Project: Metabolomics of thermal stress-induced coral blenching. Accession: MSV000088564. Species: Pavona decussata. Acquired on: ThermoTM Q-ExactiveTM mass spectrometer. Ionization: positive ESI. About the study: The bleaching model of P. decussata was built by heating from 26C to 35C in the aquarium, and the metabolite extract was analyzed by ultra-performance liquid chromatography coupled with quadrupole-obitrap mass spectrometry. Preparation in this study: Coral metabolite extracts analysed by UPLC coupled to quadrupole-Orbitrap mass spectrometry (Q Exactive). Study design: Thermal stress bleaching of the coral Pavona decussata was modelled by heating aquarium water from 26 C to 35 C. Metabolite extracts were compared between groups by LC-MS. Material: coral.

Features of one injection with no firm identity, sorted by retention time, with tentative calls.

spec = Spectrum(spectrum="S1", pepmass=199.1694, retention_time_s=1639, peakList=[(84.9601, 100), (69.0704, 93, "C5H9+"), (111.1170, 84, "C8H15+ (loss of C4H8O2)"), (106.0657, 25), (102.9702, 24), (55.0547, 15, "C4H7+"), (120.9809, 13), (57.0704, 11, "C4H9+"), (187.0088, 10), (71.0496, 10, "C4H7O+"), (83.0860, 8, "C6H11+"), (163.1470, 6), (56.9653, 6), (72.0449, 6)])
Annotation: The ion is C12H23O2+.
Candidates, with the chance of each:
CC(C)C(=O)OCC(C)(C)C(O)C(C)C as [M+H-H2O]+ 16%
(1-hydroxy-2,2,4-trimethylpentan-3-yl) 2-methylpropanoate, CC(C)C(=O)OC(C(C)C)C(C)(C)CO as [M+H-H2O]+ 7%
[(Z)-oct-5-enyl] 2-methylpropanoate, CCC=CCCCCOC(=O)C(C)C as [M+H]+ 4%
none of these 73%

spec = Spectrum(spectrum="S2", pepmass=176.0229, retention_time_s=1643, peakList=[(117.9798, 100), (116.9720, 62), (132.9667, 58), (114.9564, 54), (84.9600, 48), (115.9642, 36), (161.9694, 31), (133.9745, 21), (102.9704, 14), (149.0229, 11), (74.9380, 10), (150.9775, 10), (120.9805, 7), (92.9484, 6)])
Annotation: Likely inorganic or metal-containing ion.

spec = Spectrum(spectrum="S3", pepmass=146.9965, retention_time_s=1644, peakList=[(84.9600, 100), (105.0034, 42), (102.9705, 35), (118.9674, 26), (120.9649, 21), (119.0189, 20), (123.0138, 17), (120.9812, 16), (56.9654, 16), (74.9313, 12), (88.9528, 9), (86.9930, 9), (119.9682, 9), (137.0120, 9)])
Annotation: Likely inorganic or metal-containing ion.

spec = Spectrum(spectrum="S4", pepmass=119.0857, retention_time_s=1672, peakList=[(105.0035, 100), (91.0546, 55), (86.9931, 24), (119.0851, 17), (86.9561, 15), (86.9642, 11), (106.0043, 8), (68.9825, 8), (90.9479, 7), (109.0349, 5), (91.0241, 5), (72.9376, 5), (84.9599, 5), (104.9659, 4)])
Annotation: Neutral losses: C2H4 to 91.0546. By mass alone: 91.0546 C7H7+.

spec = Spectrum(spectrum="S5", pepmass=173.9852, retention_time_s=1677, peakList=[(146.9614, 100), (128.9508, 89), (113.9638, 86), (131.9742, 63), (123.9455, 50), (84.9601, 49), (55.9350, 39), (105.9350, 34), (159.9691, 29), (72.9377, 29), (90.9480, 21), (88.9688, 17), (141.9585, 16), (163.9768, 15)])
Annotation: Likely inorganic or metal-containing ion.

spec = Spectrum(spectrum="S6", pepmass=129.1274, retention_time_s=1858, peakList=[(55.9350, 100), (69.0704, 94, "C5H9+ (loss of C3H8O)"), (55.0549, 29, "C4H7+ (loss of C4H10O)"), (88.9687, 24), (83.0860, 19, "C6H11+ (loss of C2H6O)"), (73.0651, 14, "C4H9O+ (loss of C4H8)"), (59.0496, 13, "C3H7O+ (loss of C5H10)"), (57.0703, 12, "C4H9+ (loss of C4H8O)"), (111.1171, 12, "C8H15+ (loss of H2O)"), (71.0858, 9, "C5H11+ (loss of C3H6O)"), (53.9396, 9), (111.0802, 7), (72.9376, 6), (70.9581, 5)])
Annotation: Likely formula C8H16O ([M+H]+, ion C8H17O+).
Candidates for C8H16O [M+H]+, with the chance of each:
1-Octen-3-ol, C=CC(O)CCCCC 6%
2,5-dimethylhexanal, CC(C)CCC(C)C=O 4%
2-methylheptanal, CCCCCC(C)C=O 3%
none of these 87%
